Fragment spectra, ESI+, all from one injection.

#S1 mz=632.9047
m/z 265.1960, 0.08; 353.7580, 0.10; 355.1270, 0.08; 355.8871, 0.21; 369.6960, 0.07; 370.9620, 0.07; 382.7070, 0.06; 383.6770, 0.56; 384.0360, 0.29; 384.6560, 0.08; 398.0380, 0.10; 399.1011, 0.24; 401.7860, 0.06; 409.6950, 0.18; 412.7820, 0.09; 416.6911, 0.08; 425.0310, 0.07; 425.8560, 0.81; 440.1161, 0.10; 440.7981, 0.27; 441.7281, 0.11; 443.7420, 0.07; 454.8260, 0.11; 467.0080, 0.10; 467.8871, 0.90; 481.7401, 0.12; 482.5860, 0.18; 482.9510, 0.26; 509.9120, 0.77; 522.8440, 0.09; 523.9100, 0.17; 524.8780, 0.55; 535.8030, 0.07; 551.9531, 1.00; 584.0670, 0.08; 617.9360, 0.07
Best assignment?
Likely inorganic or metal-containing ion. Confidence 0.65. It comes off at 51.9 min.

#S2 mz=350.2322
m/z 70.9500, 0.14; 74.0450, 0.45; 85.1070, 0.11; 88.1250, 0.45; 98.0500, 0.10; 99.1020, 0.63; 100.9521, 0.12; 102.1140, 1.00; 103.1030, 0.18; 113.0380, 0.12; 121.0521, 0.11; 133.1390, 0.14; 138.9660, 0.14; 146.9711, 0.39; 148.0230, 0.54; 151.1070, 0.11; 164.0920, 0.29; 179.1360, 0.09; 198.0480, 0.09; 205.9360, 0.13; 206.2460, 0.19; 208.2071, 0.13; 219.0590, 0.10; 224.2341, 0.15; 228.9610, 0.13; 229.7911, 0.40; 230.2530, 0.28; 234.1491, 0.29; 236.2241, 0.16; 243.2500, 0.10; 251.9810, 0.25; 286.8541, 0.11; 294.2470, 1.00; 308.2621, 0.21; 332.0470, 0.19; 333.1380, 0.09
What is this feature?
Best ion formula, uncertain: C20H32NO4+. Much of the strong signal is not assigned to this ion. It comes off at 51.9 min.

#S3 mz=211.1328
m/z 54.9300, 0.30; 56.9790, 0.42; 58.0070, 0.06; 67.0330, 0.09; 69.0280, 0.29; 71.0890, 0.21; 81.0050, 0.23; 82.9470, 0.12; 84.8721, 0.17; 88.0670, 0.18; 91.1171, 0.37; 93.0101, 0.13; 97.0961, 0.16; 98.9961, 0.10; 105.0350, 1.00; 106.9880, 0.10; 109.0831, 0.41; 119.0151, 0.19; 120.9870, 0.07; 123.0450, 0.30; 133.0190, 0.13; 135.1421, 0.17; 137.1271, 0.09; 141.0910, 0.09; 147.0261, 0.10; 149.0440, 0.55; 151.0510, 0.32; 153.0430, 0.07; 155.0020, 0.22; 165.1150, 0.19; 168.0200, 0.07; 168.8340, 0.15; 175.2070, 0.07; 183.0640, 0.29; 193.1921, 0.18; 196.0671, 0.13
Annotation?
Best ion formula, uncertain: C12H19O3+. Much of the strong signal is not assigned to this ion. It comes off at 51.9 min.

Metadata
Species: Homo sapiens
Mass spectrometer: Orbitrap Eclipse
Preparation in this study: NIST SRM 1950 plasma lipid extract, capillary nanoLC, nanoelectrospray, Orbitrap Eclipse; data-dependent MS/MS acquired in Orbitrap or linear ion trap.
Method: MS/MS in quadrupole linear ion trap
Material: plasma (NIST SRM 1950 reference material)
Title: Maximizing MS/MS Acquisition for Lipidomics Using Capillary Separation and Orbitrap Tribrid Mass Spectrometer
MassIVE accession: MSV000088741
